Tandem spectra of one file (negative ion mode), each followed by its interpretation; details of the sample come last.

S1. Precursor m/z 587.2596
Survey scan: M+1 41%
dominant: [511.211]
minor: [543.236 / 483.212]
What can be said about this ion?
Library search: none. Formula candidates: C30H39N2O10- 0.16. Eluted at 1.2 min.

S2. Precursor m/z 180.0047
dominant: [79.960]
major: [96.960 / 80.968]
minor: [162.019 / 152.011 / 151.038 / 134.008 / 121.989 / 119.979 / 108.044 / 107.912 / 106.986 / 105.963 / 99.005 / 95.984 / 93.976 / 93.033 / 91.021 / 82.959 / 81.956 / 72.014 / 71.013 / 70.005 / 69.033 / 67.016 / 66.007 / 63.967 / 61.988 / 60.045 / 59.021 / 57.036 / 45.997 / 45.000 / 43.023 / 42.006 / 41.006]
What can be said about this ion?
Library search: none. No confident formula. Low-mass fragments fit 71.013 C3H3O2-, 60.045 C2H6NO-. Eluted at 1.2 min.

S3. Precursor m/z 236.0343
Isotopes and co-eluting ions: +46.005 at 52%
dominant: [99.010 [C4H3O3- (C2H7N3O2S lost)] / 80.965 [HO3S- (C6H9N3O2 lost)] / 79.957]
major: [82.959 / 61.989 / 46.998 [CH3S- (C5H7N3O5 lost)]]
minor: [204.000 / 192.069 / 176.009 / 166.011 / 147.015 [C5H7O3S- (CH3N3O2 lost)] / 133.989 / 128.034 / 124.007 [C2H6NO3S- (C4H4N2O2 lost)] / 121.993 [C2H4NO3S- (C4H6N2O2 lost)] / 110.029 [C2H8NO2S- (C4H2N2O3 lost)] / 106.981 [C2H3O3S- (C4H7N3O2 lost)] / 96.009 [C4H2NO2- (C2H8N2O3S lost)] / 88.001 / 71.015 [C3H3O2- (C3H7N3O3S lost)]]
trace: [160.017 / 136.007 / 126.036 / 125.004 / 122.976 / 121.024 / 112.010 / 111.049 / 109.001 / 101.999 / 94.979 / 94.028 / 91.056 / 68.014 / 45.991 / 42.002]
What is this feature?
Ion formula probably C6H10N3O5S-. Another ion of the same compound would help confirm this. Eluted at 1.2 min.

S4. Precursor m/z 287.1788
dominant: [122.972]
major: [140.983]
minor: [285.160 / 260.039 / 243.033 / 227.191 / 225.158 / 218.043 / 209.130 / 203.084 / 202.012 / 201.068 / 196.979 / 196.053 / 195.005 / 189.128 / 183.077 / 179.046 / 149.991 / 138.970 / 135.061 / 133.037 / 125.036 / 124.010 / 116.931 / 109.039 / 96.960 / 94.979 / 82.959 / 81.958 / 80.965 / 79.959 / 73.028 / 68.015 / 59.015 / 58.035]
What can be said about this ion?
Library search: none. No confident formula. Low-mass fragments fit 68.015 C3H2NO-, 59.015 C2H3O2-. Eluted at 1.2 min.

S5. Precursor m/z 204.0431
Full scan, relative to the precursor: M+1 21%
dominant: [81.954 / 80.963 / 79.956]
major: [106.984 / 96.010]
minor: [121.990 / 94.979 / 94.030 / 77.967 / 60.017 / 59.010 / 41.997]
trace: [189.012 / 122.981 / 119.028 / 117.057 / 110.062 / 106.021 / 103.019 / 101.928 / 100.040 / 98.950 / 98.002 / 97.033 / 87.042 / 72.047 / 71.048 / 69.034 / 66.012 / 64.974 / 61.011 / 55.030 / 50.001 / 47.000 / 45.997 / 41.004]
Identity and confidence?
Likely inorganic or metal-containing ion. A better scan would help confirm this. Eluted at 1.2 min.

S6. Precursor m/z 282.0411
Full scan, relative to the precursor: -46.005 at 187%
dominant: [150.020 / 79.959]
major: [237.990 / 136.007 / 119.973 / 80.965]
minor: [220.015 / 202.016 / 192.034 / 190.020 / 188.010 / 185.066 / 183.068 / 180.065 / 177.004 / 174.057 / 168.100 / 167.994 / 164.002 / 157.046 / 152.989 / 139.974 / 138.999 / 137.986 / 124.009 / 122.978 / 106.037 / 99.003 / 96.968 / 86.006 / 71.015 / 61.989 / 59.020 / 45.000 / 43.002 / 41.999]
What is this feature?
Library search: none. Formula candidates: C10H11F3NO3S- 0.16; C12H12NO5S- 0.13. Low-mass fragments fit 71.015 C3H3O2-. Eluted at 1.3 min.

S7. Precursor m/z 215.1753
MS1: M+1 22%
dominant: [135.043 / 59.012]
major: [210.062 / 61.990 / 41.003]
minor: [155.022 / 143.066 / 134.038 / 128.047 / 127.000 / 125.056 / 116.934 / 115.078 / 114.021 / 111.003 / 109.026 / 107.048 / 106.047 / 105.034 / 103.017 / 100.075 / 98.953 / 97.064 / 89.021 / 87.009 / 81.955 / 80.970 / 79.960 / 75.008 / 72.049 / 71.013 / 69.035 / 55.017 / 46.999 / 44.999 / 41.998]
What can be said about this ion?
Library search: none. No confident formula. Low-mass fragments fit 71.013 C3H3O2-, 41.003 C2HO-. Eluted at 1.3 min.

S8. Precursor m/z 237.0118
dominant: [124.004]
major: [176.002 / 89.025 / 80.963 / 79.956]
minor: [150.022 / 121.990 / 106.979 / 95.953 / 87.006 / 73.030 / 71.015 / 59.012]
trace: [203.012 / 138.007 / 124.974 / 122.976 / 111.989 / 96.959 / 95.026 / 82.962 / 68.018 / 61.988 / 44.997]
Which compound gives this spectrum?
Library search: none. No confident formula. Low-mass fragments fit 89.025 C3H5O3-, 73.030 C3H5O2-. Possible markers: 89.025 (lactate). Eluted at 1.3 min.

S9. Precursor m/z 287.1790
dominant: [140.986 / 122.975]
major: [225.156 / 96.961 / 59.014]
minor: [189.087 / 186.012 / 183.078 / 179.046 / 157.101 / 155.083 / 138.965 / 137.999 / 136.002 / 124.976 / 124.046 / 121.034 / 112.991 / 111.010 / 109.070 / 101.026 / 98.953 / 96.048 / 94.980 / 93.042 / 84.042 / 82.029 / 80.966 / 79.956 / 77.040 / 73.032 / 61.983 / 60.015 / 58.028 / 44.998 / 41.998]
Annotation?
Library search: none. No confident formula. Low-mass fragments fit 96.048 C5H6NO-, 59.014 C2H3O2-. Eluted at 1.3 min.

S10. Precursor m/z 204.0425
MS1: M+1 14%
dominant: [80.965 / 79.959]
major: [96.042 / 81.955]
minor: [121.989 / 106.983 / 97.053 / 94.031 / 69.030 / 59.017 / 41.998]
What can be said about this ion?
Likely inorganic or metal-containing ion. Eluted at 1.3 min.

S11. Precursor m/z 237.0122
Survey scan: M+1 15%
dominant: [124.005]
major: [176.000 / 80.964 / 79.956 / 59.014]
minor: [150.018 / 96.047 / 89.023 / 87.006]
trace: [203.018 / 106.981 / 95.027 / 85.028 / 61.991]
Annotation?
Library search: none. No confident formula. Low-mass fragments fit 59.014 C2H3O2-. Eluted at 1.3 min.

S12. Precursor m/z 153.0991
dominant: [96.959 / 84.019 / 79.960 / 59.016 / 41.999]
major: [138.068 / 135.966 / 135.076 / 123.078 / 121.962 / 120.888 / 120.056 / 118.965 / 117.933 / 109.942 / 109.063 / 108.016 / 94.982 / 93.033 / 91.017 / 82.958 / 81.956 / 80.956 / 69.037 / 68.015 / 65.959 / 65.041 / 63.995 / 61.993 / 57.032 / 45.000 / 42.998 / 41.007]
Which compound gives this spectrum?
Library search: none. No confident formula. Eluted at 1.3 min.

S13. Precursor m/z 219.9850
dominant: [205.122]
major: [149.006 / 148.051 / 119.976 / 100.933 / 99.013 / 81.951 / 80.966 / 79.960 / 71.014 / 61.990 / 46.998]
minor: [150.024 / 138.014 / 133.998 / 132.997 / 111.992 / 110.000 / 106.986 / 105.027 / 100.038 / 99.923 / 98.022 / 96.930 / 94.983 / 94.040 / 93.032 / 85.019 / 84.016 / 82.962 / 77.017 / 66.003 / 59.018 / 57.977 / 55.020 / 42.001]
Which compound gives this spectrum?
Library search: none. No confident formula. The spectrum may be mixed. Eluted at 1.3 min.

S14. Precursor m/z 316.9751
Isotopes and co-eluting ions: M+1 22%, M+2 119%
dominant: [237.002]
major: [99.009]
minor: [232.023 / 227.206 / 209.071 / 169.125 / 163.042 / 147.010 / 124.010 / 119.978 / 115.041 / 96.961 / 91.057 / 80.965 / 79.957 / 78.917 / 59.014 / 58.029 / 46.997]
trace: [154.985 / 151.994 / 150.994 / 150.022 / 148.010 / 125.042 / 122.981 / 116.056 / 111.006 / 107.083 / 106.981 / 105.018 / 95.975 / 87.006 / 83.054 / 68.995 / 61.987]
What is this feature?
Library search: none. No confident formula. Low-mass fragments fit 91.057 C7H7-, 59.014 C2H3O2-, 58.029 C2H4NO-. Eluted at 1.3 min.

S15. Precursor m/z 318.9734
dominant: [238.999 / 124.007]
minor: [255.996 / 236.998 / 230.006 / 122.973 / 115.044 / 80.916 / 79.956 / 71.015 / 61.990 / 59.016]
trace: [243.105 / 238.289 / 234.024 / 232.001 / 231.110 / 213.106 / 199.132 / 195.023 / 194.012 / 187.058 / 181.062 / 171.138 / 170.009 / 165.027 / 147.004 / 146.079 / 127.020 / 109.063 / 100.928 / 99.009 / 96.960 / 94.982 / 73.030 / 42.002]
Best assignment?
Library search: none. No confident formula. Low-mass fragments fit 71.015 C3H3O2-, 59.016 C2H3O2-. The spectrum may be mixed. Eluted at 1.3 min.

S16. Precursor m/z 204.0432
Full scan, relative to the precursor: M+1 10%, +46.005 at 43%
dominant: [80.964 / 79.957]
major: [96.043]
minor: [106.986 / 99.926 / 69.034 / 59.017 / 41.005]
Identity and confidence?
Likely inorganic or metal-containing ion. Eluted at 1.3 min.

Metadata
Sample origin: Haliotis discus hannai
Mass spectrometer: ABI Sciex 5600 TripleTOF
Study design: Juvenile Pacific abalone were acclimated at 10 °C or 30 °C for 62 days, then exposed to acute 31 °C heat stress. Hepatopancreas metabolomes were compared before and after heat exposure to study metabolic adaptation to heat.
Material: hepatopancreas
Acclimation: 30 °C for 62 days
Method: negative ion mode, HILIC
Treatment: 31 °C acute heat for 3 hours
Run details: chromatography: HILIC; Acquity UPLC BEH Amide (100 x 2.1mm, 1.7µm)
Project: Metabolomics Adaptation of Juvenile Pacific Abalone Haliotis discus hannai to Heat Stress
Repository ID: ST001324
